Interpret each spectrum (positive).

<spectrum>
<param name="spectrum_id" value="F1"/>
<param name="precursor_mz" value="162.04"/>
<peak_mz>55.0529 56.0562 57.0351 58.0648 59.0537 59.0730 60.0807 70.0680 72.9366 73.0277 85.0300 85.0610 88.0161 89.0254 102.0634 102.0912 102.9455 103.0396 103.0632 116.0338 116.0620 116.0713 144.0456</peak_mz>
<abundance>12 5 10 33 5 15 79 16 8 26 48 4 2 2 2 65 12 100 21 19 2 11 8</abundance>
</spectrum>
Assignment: Low-mass fragments fit 116.0338 C4H6NO3+, 58.0648 C3H8N+. RT = 1.3 min

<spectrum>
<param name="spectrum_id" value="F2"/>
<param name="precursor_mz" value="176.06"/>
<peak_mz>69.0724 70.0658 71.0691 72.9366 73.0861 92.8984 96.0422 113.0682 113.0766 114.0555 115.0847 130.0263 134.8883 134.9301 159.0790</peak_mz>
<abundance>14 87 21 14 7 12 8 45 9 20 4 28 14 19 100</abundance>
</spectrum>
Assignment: Likely inorganic or metal-containing ion. This scan alone may not settle the call. RT = 1.3 min

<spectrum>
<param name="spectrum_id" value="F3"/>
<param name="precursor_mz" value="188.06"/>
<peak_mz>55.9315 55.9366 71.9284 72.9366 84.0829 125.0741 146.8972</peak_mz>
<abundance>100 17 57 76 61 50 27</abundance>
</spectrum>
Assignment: Likely inorganic or metal-containing ion. This scan alone may not settle the call. RT = 1.3 min

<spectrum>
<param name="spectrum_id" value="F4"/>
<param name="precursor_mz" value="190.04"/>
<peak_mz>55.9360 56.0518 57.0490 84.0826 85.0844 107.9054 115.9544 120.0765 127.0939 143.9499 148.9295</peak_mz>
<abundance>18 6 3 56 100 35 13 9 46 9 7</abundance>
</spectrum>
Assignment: Likely inorganic or metal-containing ion. This scan alone may not settle the call. RT = 1.3 min

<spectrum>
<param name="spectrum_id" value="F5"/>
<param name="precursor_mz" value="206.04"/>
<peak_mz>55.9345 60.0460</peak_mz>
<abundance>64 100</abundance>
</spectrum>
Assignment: Likely inorganic or metal-containing ion. This scan alone may not settle the call. RT = 1.3 min

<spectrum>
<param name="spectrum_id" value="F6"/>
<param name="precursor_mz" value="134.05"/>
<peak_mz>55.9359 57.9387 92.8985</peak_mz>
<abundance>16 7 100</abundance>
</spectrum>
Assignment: Likely inorganic or metal-containing ion. RT = 1.3 min

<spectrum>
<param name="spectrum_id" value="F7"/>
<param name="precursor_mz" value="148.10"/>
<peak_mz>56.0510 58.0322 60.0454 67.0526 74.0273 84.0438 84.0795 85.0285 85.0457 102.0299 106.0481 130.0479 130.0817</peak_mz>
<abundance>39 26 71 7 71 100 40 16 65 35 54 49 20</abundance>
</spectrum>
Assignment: Likely inorganic or metal-containing ion. This scan alone may not settle the call. RT = 1.3 min

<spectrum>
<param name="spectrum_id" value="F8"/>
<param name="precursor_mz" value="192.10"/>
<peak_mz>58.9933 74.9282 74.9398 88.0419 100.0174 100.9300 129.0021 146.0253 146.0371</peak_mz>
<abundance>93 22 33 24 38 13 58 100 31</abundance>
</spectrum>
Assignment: Likely inorganic or metal-containing ion. This scan alone may not settle the call. RT = 1.3 min

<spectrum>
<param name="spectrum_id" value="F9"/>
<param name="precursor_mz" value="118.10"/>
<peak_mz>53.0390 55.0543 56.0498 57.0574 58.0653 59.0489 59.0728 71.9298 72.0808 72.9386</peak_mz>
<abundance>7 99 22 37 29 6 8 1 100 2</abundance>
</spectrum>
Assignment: Low-mass fragments fit 59.0489 C3H7O+. RT = 1.3 min

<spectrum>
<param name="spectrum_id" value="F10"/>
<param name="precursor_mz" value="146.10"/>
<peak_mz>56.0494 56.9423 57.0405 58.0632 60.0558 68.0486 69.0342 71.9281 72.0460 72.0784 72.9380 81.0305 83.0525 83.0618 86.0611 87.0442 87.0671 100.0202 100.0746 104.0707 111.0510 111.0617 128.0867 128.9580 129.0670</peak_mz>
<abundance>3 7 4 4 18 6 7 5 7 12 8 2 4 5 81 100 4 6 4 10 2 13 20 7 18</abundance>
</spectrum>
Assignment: Likely inorganic or metal-containing ion. This scan alone may not settle the call. RT = 1.3 min

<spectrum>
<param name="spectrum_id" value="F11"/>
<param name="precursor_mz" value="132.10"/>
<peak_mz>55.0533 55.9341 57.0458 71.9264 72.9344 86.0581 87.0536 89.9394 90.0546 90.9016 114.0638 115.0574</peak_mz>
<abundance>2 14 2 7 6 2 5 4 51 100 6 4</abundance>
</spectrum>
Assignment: Low-mass fragments fit 90.0546 C3H8NO2+. The spectrum may be mixed. RT = 1.3 min

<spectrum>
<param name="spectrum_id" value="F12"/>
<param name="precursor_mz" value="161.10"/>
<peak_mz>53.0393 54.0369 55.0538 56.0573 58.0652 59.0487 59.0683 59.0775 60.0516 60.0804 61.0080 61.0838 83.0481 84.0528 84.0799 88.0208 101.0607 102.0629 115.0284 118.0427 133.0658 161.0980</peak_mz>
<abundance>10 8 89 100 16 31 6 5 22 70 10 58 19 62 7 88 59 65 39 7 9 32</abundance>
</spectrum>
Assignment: Likely inorganic or metal-containing ion. This scan alone may not settle the call. RT = 1.3 min

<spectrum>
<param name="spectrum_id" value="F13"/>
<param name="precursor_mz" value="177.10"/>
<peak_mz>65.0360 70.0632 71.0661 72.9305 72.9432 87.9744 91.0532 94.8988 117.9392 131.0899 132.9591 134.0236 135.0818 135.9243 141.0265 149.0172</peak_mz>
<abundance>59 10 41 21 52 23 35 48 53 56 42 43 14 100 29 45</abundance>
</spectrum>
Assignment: Likely inorganic or metal-containing ion. This scan alone may not settle the call. RT = 1.3 min

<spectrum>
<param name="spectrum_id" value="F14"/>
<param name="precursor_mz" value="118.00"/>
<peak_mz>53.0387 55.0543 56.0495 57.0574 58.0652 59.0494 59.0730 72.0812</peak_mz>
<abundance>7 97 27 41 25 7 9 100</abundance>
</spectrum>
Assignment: Likely inorganic or metal-containing ion. This scan alone may not settle the call. RT = 1.3 min

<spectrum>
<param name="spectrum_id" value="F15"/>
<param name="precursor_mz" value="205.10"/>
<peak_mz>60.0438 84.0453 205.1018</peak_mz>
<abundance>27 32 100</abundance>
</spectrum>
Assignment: Likely inorganic or metal-containing ion. This scan alone may not settle the call. RT = 1.3 min

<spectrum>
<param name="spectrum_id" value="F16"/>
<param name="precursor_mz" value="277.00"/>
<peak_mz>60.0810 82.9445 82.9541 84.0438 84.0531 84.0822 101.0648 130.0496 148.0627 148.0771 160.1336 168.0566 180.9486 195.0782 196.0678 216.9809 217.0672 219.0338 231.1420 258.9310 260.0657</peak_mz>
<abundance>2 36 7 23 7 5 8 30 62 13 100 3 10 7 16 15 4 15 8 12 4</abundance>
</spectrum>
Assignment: Likely inorganic or metal-containing ion. This scan alone may not settle the call. RT = 1.3 min

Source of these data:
Species: Mus musculus
Acquired on: ABI Sciex 5600 TripleTOF
Genotype: Ahr knockout (Ahr-/-)
Material: serum
Treatment: none (chow diet)
This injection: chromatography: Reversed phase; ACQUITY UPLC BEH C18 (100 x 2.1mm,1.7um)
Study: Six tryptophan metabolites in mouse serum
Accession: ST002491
